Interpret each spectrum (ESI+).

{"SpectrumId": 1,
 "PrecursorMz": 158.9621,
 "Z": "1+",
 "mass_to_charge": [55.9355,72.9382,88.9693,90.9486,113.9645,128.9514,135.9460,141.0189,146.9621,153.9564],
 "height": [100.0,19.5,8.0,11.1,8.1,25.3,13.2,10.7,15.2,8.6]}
Reads as inorganic or metal-containing ion. Retention time: 2.2 min.

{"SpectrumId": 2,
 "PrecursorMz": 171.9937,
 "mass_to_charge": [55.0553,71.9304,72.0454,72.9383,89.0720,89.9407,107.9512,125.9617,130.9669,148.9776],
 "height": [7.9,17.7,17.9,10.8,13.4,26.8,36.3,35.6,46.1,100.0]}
Reads as inorganic or metal-containing ion. Retention time: 2.2 min.

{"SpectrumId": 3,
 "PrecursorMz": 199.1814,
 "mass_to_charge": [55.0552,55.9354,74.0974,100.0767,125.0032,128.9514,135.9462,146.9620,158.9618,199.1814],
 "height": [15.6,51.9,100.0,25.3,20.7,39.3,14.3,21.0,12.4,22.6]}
Tentative composition C11H23N2O+. Much of the strong signal is not assigned to this ion. Retention time: 2.3 min.

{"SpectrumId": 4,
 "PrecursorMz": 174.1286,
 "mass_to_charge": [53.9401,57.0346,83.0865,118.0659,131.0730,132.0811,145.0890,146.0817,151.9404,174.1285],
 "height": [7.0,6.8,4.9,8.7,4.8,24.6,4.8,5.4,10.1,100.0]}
Composition C12H16N+; not identified further. Retention time: 2.3 min.

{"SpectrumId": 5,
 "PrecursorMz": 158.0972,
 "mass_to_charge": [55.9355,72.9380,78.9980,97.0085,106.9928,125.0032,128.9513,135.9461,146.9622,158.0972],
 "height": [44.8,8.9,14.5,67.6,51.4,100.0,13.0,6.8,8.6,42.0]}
Unassigned. Retention time: 2.4 min.

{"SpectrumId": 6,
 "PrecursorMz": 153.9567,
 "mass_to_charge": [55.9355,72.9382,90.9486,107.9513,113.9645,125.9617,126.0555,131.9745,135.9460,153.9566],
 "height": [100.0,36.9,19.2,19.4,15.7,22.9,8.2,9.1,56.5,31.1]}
Reads as inorganic or metal-containing ion. Retention time: 2.4 min.

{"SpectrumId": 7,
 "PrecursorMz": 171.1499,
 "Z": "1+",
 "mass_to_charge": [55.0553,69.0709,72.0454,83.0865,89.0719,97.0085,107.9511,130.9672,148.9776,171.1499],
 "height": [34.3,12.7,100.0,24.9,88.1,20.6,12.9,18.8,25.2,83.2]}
Likely formula C9H18N2O ([M+H]+, ion C9H19N2O+). Retention time: 2.4 min.
Fragment ions: 171.1499 C9H19N2O+ precursor; 89.0719 C3H9N2O+; 83.0865 C6H11+; 72.0454 C3H6NO+; 69.0709 C5H9+; 55.0553 C4H7+
Ranked candidates for C9H18N2O [M+H]+: 3-Cyclohexyl-1,1-dimethylurea, CN(C)C(=O)NC1CCCCC1 (37%); none of these (63%)

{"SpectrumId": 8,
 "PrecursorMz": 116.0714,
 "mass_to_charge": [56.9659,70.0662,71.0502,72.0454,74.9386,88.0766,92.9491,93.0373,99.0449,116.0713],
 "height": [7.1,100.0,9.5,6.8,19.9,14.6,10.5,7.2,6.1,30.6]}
[M+H]+ of C5H9NO2, probably Proline, O=C(O)C1CCCN1. Retention time: 2.4 min.
Fragment ions: 116.0713 C5H10NO2+ precursor; 99.0449 C5H7O2+; 88.0766 C4H10NO+; 72.0454 C3H6NO+; 71.0502 C4H7O+; 70.0662 C4H8N+ pyrrolinium (proline/pyrrolidine immonium)
Ranked candidates for C5H9NO2 [M+H]+: Proline, O=C(O)C1CCCN1 (70%); none of these (30%)

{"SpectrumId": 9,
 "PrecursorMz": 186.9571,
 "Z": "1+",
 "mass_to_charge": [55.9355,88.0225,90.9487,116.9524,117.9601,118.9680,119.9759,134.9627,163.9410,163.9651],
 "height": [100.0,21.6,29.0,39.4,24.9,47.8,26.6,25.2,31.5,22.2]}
Reads as inorganic or metal-containing ion. Retention time: 2.4 min.

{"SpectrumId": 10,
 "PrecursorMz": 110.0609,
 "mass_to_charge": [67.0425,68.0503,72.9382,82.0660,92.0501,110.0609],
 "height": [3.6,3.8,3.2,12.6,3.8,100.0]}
Likely formula C6H7NO ([M+H]+, ion C6H8NO+). Retention time: 2.4 min.
Fragment ions: 110.0609 C6H8NO+ precursor; 92.0501 C6H6N+; 82.0660 C5H8N+; 68.0503 C4H6N+
Ranked candidates for C6H7NO [M+H]+: Cn1cccc1C=O (16%); none of these (84%)

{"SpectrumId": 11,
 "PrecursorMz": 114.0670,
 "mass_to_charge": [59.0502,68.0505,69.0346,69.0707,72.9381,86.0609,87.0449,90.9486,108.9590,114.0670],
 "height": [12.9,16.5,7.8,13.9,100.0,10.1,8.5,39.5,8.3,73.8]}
Tentative composition C4H8N3O+. Retention time: 2.5 min.

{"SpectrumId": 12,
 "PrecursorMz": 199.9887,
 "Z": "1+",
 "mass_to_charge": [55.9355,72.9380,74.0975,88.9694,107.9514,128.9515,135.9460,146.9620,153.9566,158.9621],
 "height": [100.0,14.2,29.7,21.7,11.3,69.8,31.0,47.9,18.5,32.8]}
Reads as inorganic or metal-containing ion. Retention time: 2.5 min.

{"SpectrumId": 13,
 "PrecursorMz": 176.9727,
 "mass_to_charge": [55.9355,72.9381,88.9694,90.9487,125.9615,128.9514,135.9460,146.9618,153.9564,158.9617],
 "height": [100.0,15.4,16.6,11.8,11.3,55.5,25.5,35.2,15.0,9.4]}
Reads as inorganic or metal-containing ion. Retention time: 2.5 min.

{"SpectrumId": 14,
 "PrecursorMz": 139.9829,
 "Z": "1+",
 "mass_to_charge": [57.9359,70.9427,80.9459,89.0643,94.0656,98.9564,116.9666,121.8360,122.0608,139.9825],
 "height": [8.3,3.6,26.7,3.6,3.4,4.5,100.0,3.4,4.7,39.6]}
Reads as inorganic or metal-containing ion. Retention time: 2.5 min.

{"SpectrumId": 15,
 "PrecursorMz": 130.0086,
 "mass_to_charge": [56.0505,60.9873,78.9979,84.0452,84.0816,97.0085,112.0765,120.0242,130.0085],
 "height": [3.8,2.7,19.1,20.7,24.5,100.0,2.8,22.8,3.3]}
Probably not a sample metabolite as such: aluminium adduct ion, AlC3H5NO3+. Retention time: 2.5 min.

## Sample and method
MS platform: Q Exactive
Study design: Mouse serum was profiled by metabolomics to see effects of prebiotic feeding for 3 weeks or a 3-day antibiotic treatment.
Run type: blank
Study: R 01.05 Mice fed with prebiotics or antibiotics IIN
